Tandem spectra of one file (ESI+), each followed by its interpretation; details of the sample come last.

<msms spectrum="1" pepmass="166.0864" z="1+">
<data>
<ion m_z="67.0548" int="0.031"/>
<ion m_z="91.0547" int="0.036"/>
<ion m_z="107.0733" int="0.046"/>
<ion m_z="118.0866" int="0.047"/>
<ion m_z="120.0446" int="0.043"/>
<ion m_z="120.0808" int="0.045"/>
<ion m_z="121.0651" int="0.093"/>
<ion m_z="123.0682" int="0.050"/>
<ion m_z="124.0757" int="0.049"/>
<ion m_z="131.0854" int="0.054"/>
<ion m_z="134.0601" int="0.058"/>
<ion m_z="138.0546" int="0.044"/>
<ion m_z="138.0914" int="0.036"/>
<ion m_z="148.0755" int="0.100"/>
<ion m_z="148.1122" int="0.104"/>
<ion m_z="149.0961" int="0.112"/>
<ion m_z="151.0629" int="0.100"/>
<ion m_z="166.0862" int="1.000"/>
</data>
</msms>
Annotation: C9H12NO2+; most likely C9H11NO2 as [M+H]+. No structure assigned. Observed at 0.6 min.
Ranked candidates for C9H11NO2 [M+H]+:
- Methacetin, COc1ccc(NC(C)=O)cc1, p=12%
- other, p=88%
Assigned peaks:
- 67.0548: C5H7+ loss of C4H5NO2
- 91.0547: C7H7+ loss of C2H5NO2
- 107.0733: C7H9N+•
- 120.0446: C7H6NO+ loss of C2H6O
- 120.0808: C8H10N+ loss of CH2O2
- 121.0651: C8H9O+ loss of CH3NO
- 123.0682: C7H9NO+•
- 124.0757: C7H10NO+ loss of C2H2O
- 134.0601: C8H8NO+ loss of CH4O
- 138.0546: C7H8NO2+ loss of C2H4
- 138.0914: C8H12NO+ loss of CO
- 148.0755: C9H10NO+ loss of H2O
- 151.0629: C8H9NO2+•
- 166.0862: C9H12NO2+ (precursor)

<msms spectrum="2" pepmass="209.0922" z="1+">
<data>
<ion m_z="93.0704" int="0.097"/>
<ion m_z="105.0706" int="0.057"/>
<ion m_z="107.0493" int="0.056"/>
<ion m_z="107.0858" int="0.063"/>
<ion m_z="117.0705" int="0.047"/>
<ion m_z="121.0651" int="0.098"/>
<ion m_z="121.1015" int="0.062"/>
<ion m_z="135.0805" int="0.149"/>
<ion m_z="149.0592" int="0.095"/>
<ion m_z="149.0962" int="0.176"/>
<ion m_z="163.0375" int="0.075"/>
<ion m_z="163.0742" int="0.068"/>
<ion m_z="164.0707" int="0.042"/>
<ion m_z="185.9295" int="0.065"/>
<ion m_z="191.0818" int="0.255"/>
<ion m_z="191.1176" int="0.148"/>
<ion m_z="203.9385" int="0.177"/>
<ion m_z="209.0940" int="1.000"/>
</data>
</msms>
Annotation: [M+H]+ of C10H12N2O3; best candidate, uncertain: Allobarbital, C=CCC1(CC=C)C(=O)NC(=O)NC1=O. Likely class: Diazines. Observed at 1.3 min.
Ranked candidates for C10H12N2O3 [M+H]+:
- Allobarbital, C=CCC1(CC=C)C(=O)NC(=O)NC1=O, p=57%
- other, p=43%
Assigned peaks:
- 93.0704: C7H9+ loss of C3H4N2O3
- 105.0706: C8H9+ loss of C2H4N2O3
- 107.0493: C7H7O+ loss of C3H6N2O2
- 107.0858: C8H11+ loss of C2H2N2O3
- 117.0705: C9H9+ loss of CH4N2O3
- 121.0651: C8H9O+ loss of C2H4N2O2
- 121.1015: C9H13+ loss of CN2O3
- 135.0805: C9H11O+ loss of CH2N2O2
- 149.0592: C9H9O2+ loss of CH4N2O
- 164.0707: C9H10NO2+ loss of CH3NO
- 191.0818: C10H11N2O2+ loss of H2O
- 209.0940: C10H13N2O3+ (precursor)

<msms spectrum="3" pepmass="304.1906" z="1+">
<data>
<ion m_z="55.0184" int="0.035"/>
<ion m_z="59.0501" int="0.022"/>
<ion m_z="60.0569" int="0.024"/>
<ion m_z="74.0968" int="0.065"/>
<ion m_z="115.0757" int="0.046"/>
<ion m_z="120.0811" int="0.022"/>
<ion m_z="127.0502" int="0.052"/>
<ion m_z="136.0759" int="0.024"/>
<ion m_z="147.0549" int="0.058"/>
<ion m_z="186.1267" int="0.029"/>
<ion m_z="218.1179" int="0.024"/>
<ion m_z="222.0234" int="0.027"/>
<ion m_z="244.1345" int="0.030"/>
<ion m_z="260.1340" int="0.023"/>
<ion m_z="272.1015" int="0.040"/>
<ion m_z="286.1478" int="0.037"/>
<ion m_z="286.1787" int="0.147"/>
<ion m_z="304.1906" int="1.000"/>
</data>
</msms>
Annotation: By mass alone: 136.0759 C8H10NO+, 120.0811 C8H10N+, 115.0757 C6H11O2+, 74.0968 C4H12N+, 55.0184 C3H3O+. Observed at 1.9 min.

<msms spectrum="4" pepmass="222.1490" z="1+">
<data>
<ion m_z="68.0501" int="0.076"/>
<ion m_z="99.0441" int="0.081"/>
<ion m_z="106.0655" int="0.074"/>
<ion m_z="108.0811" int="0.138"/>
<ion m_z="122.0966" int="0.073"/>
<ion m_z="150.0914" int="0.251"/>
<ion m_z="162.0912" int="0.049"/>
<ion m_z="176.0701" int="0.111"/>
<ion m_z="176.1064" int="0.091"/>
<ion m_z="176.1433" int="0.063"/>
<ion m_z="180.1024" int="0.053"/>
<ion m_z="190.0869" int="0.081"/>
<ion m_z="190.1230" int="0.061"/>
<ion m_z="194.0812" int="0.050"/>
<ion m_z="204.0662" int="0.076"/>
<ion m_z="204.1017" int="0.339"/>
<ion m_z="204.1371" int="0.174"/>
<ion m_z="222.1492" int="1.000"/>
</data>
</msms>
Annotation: Ion formula C13H20NO2+; adduct and structure open. Observed at 2.2 min.
Assigned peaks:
- 68.0501: C4H6N+ loss of C9H14O2
- 99.0441: C5H7O2+ loss of C8H13N
- 106.0655: C7H8N+ loss of C6H12O2
- 108.0811: C7H10N+ loss of C6H10O2
- 122.0966: C8H12N+ loss of C5H8O2
- 150.0914: C9H12NO+ loss of C4H8O
- 162.0912: C10H12NO+ loss of C3H8O
- 176.1433: C12H18N+ loss of CH2O2
- 180.1024: C10H14NO2+ loss of C3H6
- 190.1230: C12H16NO+ loss of CH4O
- 222.1492: C13H20NO2+ (precursor)

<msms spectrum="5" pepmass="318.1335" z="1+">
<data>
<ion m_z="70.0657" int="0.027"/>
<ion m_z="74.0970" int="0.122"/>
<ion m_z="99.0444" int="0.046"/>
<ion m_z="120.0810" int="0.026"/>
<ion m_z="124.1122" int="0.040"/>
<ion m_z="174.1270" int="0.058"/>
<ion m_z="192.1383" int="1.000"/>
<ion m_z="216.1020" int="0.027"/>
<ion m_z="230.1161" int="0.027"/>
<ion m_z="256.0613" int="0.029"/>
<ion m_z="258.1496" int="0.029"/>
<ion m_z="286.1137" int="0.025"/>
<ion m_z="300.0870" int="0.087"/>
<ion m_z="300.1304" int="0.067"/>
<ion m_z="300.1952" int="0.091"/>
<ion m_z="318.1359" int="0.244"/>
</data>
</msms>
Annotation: Tentative composition C17H20NO5+. Possibly formed in the source. Observed at 2.3 min.

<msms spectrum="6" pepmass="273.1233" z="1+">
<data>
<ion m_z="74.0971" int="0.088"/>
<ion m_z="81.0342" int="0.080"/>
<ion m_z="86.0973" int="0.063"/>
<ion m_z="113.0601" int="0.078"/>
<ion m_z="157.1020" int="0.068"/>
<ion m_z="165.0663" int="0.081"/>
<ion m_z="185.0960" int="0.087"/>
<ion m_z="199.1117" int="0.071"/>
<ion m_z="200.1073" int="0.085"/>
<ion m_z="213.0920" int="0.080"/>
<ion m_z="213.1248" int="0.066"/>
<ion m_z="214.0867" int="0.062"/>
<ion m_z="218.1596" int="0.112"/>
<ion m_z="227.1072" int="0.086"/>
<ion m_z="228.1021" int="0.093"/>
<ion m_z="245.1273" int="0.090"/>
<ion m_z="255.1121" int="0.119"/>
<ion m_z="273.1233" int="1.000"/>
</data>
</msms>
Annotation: Tentative composition C15H17N2O3+. Observed at 2.6 min.
Assigned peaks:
- 81.0342: C5H5O+ loss of C10H12N2O2
- 86.0973: C5H12N+ loss of C10H5NO3
- 113.0601: C6H9O2+ loss of C9H8N2O
- 157.1020: C12H13+ loss of C3H4N2O3
- 165.0663: C8H9N2O2+ loss of C7H8O
- 185.0960: C13H13O+ loss of C2H4N2O2
- 199.1117: C14H15O+ loss of CH2N2O2
- 200.1073: C13H14NO+ loss of C2H3NO2
- 213.0920: C14H13O2+ loss of CH4N2O
- 214.0867: C13H12NO2+ loss of C2H5NO
- 228.1021: C14H14NO2+ loss of CH3NO
- 273.1233: C15H17N2O3+ (precursor)

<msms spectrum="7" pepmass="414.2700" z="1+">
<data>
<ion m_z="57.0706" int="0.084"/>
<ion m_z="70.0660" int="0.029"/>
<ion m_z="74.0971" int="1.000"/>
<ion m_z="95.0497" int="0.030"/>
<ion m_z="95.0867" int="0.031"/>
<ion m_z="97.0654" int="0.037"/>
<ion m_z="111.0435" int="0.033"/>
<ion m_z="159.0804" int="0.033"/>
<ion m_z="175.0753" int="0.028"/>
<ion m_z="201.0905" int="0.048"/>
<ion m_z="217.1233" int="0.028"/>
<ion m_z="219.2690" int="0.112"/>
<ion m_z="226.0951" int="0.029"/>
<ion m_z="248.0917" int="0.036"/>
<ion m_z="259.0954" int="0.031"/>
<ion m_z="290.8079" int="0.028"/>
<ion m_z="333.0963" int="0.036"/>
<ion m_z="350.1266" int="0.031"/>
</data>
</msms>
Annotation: Formula candidates: C18H40NO9+, score 0.32. By mass alone: 74.0971 C4H12N+. Observed at 2.6 min.

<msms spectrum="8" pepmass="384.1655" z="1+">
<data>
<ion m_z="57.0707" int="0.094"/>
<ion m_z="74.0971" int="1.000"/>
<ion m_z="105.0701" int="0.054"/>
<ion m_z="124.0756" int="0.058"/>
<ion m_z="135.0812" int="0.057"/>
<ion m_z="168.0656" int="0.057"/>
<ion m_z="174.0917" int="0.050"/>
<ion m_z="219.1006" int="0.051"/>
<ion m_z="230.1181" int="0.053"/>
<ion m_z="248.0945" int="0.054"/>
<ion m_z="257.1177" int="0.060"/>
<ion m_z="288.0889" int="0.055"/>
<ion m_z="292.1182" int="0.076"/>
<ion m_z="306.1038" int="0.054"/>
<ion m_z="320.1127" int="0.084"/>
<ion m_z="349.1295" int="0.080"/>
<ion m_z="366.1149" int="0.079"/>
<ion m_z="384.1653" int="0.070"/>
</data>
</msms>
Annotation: Tentative composition C18H26NO8+. Observed at 2.8 min.
Assigned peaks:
- 57.0707: C4H9+
- 74.0971: C4H12N+
- 105.0701: C8H9+
- 124.0756: C7H10NO+
- 135.0812: C9H11O+
- 168.0656: C8H10NO3+
- 174.0917: C11H12NO+
- 230.1181: C14H16NO2+ loss of C4H10O6
- 257.1177: C16H17O3+ loss of C2H9NO5
- 292.1182: C15H18NO5+ loss of C3H8O3
- 320.1127: C16H18NO6+ loss of C2H8O2
- 349.1295: C18H21O7+ loss of H2O + NH3
- 384.1653: C18H26NO8+ (precursor)

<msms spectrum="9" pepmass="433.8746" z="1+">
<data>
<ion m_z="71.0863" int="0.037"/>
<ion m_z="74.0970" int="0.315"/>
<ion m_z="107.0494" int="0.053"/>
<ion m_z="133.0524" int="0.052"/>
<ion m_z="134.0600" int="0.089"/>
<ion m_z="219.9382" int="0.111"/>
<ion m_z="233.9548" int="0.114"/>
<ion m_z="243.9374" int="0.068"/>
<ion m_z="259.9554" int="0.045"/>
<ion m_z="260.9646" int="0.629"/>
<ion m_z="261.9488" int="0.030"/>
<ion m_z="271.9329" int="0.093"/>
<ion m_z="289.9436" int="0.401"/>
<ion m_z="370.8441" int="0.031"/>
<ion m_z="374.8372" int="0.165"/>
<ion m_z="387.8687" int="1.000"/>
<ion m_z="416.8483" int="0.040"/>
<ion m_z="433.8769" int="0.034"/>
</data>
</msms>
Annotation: Likely inorganic or metal-containing ion. Observed at 2.9 min.

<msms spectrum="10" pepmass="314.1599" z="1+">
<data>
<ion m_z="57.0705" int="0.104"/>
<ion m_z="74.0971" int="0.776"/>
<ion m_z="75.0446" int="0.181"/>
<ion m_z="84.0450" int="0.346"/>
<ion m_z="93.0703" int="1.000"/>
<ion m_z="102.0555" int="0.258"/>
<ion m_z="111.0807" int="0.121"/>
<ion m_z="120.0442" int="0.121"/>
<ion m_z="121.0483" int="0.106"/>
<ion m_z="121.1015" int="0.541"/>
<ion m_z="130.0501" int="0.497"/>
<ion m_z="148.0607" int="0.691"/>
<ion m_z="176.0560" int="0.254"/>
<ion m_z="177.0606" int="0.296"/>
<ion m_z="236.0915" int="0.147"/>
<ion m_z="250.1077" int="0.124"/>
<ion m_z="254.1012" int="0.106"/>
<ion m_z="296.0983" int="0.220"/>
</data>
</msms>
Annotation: Likely CC(=CCNC(CCC(=O)O)C(=O)O)CCC=C(C)C(=O)O (C15H23NO6, [M+H]+). Observed at 2.9 min.
Ranked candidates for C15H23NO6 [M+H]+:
- CC(=CCNC(CCC(=O)O)C(=O)O)CCC=C(C)C(=O)O, p=75%
- other, p=25%
Assigned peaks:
- 57.0705: C4H9+
- 74.0971: C4H12N+
- 75.0446: C3H7O2+
- 84.0450: C4H6NO+
- 93.0703: C7H9+
- 102.0555: C4H8NO2+
- 111.0807: C7H11O+
- 120.0442: C7H6NO+ loss of C8H18O5
- 121.1015: C9H13+ loss of C6H11NO6
- 130.0501: C5H8NO3+ loss of C10H16O3
- 148.0607: C5H10NO4+ (*NC(CCC(=O)O)C(=O)O)
- 176.0560: C6H10NO5+ loss of C9H14O
- 236.0915: C12H14NO4+ loss of C3H10O2
- 250.1077: C13H16NO4+ loss of C2H8O2

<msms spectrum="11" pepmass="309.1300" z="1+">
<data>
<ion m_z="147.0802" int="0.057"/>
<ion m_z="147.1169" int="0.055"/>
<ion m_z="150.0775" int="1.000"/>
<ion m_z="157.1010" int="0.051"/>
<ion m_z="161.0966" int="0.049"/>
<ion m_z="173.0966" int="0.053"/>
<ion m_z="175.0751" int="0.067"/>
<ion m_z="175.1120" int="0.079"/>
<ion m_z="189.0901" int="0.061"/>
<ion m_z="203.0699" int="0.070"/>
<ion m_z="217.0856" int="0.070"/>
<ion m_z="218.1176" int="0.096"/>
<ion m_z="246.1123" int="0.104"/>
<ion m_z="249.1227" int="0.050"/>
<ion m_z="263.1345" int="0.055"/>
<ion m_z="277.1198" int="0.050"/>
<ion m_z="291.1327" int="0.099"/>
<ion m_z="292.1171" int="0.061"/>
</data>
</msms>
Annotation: Tentative composition C12H17N6O4+. Observed at 3.1 min.
Assigned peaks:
- 150.0775: C6H8N5+ loss of C6H9NO4

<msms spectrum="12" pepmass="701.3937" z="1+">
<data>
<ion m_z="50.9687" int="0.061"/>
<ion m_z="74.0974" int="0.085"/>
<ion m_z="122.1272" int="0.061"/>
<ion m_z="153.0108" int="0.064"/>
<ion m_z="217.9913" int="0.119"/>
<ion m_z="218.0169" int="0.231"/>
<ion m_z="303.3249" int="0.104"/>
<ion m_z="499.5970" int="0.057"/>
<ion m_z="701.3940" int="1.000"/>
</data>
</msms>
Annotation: Ion formula C30H62NaO16+; adduct and structure open. This ion alone may not settle the call. Observed at 4.2 min.

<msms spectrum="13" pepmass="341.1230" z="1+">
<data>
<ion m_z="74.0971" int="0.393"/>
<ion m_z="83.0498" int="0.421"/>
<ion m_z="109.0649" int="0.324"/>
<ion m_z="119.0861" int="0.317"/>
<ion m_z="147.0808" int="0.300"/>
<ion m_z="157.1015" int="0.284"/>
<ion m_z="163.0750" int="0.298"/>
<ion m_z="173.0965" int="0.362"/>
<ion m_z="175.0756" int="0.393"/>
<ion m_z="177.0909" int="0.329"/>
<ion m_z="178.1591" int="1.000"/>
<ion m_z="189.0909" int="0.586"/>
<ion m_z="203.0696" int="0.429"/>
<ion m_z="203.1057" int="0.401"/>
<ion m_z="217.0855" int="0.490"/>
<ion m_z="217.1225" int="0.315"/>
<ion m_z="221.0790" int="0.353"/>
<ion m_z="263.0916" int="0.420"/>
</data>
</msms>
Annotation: By mass alone: 119.0861 C9H11+, 109.0649 C7H9O+, 83.0498 C5H7O+, 74.0971 C4H12N+. Observed at 4.5 min.

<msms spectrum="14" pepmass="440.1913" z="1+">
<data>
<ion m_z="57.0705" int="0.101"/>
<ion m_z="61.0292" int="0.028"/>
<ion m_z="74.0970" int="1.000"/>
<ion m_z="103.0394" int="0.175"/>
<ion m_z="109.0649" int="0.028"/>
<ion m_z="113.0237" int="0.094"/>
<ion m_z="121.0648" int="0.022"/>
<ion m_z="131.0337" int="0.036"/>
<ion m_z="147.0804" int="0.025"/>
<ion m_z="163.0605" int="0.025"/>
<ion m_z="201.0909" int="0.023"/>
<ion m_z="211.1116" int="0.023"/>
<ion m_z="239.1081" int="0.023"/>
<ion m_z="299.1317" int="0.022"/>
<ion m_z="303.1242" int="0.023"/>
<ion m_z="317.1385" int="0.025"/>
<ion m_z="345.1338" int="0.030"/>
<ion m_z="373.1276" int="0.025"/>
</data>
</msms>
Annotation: Formula candidates: C21H30NO9+, score 0.78. Assuming C21H30NO9+: assigned ions: 113.0237 C5H5O3+, 103.0394 C4H7O3+, 57.0705 C4H9+. Observed at 5.1 min.

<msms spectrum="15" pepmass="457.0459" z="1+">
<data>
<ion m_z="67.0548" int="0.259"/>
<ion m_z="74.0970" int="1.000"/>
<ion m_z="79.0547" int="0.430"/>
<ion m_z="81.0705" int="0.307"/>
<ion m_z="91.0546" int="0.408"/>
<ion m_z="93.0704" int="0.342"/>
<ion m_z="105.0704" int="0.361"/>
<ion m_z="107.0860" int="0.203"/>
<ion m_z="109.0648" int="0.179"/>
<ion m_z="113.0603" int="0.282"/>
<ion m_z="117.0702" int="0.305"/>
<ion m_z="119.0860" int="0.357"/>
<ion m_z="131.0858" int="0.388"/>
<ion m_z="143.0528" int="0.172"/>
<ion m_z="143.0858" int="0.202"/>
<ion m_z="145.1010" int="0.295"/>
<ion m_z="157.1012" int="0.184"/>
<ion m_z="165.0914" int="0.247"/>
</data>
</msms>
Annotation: By mass alone: 165.0914 C10H13O2+, 157.1012 C12H13+, 145.1010 C11H13+, 143.0858 C11H11+, 131.0858 C10H11+, 119.0860 C9H11+, 117.0702 C9H9+, 113.0603 C6H9O2+, 109.0648 C7H9O+, 107.0860 C8H11+, 105.0704 C8H9+, 93.0704 C7H9+, 91.0546 C7H7+, 81.0705 C6H9+, 79.0547 C6H7+, 74.0970 C4H12N+, 67.0548 C5H7+. Observed at 5.4 min.

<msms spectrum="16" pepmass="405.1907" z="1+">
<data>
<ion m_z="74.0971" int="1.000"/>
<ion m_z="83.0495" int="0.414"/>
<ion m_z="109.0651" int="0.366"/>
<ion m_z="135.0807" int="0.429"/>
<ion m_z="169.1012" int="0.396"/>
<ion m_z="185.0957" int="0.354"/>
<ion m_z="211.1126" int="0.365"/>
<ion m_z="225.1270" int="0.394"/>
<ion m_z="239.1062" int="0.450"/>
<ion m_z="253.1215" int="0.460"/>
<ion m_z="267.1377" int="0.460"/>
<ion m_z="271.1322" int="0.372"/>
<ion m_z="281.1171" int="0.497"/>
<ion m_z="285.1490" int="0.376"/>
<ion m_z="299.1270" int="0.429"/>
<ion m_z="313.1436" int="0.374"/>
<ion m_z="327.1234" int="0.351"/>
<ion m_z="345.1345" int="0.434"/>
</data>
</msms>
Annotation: Tentative composition C22H29O7+. Observed at 5.6 min.
Assigned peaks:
- 83.0495: C5H7O+
- 109.0651: C7H9O+
- 135.0807: C9H11O+
- 169.1012: C13H13+
- 185.0957: C13H13O+
- 211.1126: C15H15O+ loss of C7H14O6
- 225.1270: C16H17O+ loss of C6H12O6
- 239.1062: C16H15O2+ loss of C6H14O5
- 267.1377: C18H19O2+ loss of C4H10O5
- 285.1490: C18H21O3+ loss of C4H8O4
- 313.1436: C19H21O4+ loss of C3H8O3
- 327.1234: C19H19O5+ loss of C3H10O2
- 345.1345: C19H21O6+ loss of C3H8O

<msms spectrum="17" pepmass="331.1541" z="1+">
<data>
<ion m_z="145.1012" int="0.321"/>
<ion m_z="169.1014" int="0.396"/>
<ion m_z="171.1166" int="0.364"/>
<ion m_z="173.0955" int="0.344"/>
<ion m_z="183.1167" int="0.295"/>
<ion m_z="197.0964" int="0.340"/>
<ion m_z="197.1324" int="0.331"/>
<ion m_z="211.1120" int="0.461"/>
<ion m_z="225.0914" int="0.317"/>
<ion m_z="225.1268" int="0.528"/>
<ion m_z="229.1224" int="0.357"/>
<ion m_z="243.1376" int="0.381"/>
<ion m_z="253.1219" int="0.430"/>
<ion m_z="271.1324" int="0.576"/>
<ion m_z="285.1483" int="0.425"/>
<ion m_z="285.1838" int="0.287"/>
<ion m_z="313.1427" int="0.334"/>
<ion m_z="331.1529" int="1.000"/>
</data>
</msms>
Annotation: Tentative composition C19H23O5+. This scan alone may not settle the call. Observed at 6.6 min.
Assigned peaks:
- 145.1012: C11H13+ loss of C8H10O5
- 169.1014: C13H13+ loss of C6H10O5
- 171.1166: C13H15+ loss of C6H8O5
- 173.0955: C12H13O+ loss of C7H10O4
- 183.1167: C14H15+ loss of C5H8O5
- 197.0964: C14H13O+ loss of C5H10O4
- 197.1324: C15H17+ loss of C4H6O5
- 211.1120: C15H15O+ loss of C4H8O4
- 225.0914: C15H13O2+ loss of C4H10O3
- 229.1224: C15H17O2+ loss of C4H6O3
- 243.1376: C16H19O2+ loss of C3H4O3
- 253.1219: C17H17O2+ loss of C2H6O3
- 285.1483: C18H21O3+ loss of CH2O2
- 331.1529: C19H23O5+ (precursor)

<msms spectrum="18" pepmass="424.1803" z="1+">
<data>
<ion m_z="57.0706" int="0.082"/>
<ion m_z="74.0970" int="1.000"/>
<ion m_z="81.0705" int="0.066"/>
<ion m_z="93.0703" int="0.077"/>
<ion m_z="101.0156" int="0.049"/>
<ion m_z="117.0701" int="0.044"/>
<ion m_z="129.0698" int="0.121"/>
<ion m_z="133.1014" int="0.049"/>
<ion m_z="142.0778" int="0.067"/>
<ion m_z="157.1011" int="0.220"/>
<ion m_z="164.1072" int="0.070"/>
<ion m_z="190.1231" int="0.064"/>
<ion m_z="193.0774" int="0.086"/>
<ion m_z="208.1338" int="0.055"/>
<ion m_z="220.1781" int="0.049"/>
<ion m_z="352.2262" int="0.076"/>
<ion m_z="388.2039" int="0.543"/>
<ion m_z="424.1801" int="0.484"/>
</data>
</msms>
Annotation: Neutral losses: HCl to 388.2039. By mass alone: 164.1072 C10H14NO+, 157.1011 C12H13+, 129.0698 C10H9+, 93.0703 C7H9+, 81.0705 C6H9+, 74.0970 C4H12N+. Observed at 7.3 min.

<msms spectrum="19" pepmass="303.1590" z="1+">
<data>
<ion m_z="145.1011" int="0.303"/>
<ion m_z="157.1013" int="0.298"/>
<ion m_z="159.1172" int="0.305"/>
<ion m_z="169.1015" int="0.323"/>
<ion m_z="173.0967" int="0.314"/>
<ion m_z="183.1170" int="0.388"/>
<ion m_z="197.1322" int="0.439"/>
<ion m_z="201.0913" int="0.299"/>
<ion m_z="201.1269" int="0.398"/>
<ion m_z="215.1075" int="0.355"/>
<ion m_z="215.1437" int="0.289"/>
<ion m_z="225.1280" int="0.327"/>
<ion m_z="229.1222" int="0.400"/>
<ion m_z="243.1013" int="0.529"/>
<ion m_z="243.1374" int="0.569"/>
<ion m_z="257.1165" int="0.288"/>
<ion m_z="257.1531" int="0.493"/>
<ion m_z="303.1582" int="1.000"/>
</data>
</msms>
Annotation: Ion formula C18H23O4+; adduct and structure open. Observed at 7.5 min.
Assigned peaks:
- 145.1011: C11H13+ loss of C7H10O4
- 157.1013: C12H13+ loss of C6H10O4
- 159.1172: C12H15+ loss of C6H8O4
- 169.1015: C13H13+ loss of C5H10O4
- 173.0967: C12H13O+ loss of C6H10O3
- 183.1170: C14H15+ loss of C4H8O4
- 197.1322: C15H17+ loss of C3H6O4
- 201.0913: C13H13O2+ loss of C5H10O2
- 201.1269: C14H17O+ loss of C4H6O3
- 215.1075: C14H15O2+ loss of C4H8O2
- 215.1437: C15H19O+ loss of C3H4O3
- 225.1280: C16H17O+ loss of C2H6O3
- 229.1222: C15H17O2+ loss of C3H6O2
- 243.1013: C15H15O3+ loss of C3H8O
- 303.1582: C18H23O4+ (precursor)

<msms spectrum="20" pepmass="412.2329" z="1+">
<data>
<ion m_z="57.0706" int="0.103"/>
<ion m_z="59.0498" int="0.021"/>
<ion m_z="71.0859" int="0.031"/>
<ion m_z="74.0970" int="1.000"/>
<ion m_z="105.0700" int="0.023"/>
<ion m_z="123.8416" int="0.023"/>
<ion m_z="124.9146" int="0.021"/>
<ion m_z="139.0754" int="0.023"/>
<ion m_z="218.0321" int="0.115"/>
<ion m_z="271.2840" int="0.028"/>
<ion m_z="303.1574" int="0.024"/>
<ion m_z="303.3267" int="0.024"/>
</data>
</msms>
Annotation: Tentative composition C21H34NO7+. Observed at 7.6 min.
Assigned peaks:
- 57.0706: C4H9+
- 74.0970: C4H12N+

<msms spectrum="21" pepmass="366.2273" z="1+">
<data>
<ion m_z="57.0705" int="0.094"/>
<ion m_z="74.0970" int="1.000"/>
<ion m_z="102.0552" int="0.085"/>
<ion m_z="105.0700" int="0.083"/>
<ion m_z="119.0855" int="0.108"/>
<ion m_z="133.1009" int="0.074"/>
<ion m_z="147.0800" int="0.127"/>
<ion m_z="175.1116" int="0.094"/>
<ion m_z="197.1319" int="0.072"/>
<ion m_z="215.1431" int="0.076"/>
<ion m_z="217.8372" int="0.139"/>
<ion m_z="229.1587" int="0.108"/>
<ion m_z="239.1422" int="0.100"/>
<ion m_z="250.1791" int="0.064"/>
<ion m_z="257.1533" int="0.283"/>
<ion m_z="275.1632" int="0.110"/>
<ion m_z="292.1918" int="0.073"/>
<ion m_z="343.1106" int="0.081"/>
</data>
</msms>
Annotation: Tentative composition C20H32NO5+. Observed at 7.7 min.
Assigned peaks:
- 57.0705: C4H9+
- 105.0700: C8H9+
- 119.0855: C9H11+
- 133.1009: C10H13+
- 147.0800: C10H11O+
- 175.1116: C12H15O+ loss of C8H17NO4
- 197.1319: C15H17+ loss of C5H15NO5
- 215.1431: C15H19O+ loss of C5H13NO4
- 229.1587: C16H21O+ loss of C4H11NO4
- 257.1533: C17H21O2+ loss of C3H11NO3
- 292.1918: C17H26NO3+ loss of C3H6O2

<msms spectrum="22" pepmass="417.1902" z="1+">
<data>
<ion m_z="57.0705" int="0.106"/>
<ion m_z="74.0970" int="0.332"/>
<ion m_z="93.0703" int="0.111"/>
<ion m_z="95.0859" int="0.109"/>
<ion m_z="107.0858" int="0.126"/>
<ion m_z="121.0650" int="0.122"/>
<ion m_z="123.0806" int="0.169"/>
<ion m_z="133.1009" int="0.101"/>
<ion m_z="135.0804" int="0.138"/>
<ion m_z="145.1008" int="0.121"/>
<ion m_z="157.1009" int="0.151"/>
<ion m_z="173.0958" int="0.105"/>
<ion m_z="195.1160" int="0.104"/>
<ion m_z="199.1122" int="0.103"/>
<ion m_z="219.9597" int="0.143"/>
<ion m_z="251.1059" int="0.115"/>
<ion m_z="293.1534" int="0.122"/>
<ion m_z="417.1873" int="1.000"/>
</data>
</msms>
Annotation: By mass alone: 135.0804 C9H11O+, 123.0806 C8H11O+, 121.0650 C8H9O+, 107.0858 C8H11+, 95.0859 C7H11+, 93.0703 C7H9+, 74.0970 C4H12N+, 57.0705 C4H9+. Observed at 8.0 min.

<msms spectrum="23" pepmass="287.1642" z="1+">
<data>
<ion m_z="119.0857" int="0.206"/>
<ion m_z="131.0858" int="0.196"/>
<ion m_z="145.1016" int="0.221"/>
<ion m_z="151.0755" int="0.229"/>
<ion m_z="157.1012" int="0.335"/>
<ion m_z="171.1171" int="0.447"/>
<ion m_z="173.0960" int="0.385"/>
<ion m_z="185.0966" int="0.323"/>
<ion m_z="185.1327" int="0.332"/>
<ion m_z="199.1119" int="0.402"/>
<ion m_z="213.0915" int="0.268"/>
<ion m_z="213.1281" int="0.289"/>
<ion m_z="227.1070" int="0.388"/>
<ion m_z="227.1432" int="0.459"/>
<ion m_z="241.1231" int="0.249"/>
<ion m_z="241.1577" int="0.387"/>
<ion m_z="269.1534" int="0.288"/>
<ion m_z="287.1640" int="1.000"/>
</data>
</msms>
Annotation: Ion formula C18H23O3+; adduct and structure open. This scan alone may not settle the call. Observed at 8.3 min.
Assigned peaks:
- 119.0857: C9H11+ loss of C9H12O3
- 131.0858: C10H11+ loss of C8H12O3
- 145.1016: C11H13+ loss of C7H10O3
- 151.0755: C9H11O2+ loss of C9H12O
- 157.1012: C12H13+ loss of C6H10O3
- 171.1171: C13H15+ loss of C5H8O3
- 173.0960: C12H13O+ loss of C6H10O2
- 185.0966: C13H13O+ loss of C5H10O2
- 185.1327: C14H17+ loss of C4H6O3
- 199.1119: C14H15O+ loss of C4H8O2
- 213.0915: C14H13O2+ loss of C4H10O
- 213.1281: C15H17O+ loss of C3H6O2
- 227.1070: C15H15O2+ loss of C3H8O
- 227.1432: C16H19O+ loss of C2H4O2
- 241.1231: C16H17O2+ loss of C2H6O
- 269.1534: C18H21O2+ loss of H2O
- 287.1640: C18H23O3+ (precursor)

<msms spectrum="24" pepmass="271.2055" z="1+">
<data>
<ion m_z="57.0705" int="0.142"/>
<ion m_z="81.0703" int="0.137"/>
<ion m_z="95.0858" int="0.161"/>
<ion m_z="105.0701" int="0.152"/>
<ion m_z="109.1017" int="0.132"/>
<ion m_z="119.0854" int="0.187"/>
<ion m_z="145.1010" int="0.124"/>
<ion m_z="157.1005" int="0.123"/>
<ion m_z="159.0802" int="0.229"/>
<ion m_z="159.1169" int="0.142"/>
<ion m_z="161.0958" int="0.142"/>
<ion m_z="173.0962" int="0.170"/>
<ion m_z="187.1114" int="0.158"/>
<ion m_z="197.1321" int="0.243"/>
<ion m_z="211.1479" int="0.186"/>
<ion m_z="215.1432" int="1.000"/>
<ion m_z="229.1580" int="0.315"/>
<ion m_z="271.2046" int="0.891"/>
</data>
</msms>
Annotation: Neutral losses: C3H6 to 229.1580, C4H8 to 215.1432. By mass alone: 159.1169 C12H15+, 145.1010 C11H13+, 119.0854 C9H11+, 109.1017 C8H13+, 105.0701 C8H9+, 95.0858 C7H11+, 81.0703 C6H9+. Observed at 10.4 min.

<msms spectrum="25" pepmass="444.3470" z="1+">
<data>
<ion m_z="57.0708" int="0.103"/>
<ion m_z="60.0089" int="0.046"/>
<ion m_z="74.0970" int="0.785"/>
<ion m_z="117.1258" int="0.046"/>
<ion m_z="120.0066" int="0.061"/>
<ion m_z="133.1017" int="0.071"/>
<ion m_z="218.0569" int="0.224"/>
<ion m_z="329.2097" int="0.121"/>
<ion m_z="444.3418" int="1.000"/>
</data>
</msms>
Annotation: By mass alone: 133.1017 C10H13+, 74.0970 C4H12N+. Observed at 10.5 min.

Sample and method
Source given for the study: environmental samples
MS platform: Q Exactive HF
Preparation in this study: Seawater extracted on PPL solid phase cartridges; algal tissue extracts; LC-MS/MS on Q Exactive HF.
Water position: Mid_water
Extract: PPL solid phase extraction
Material: seawater dissolved organic matter
Setting: kelp forest site 1
Project: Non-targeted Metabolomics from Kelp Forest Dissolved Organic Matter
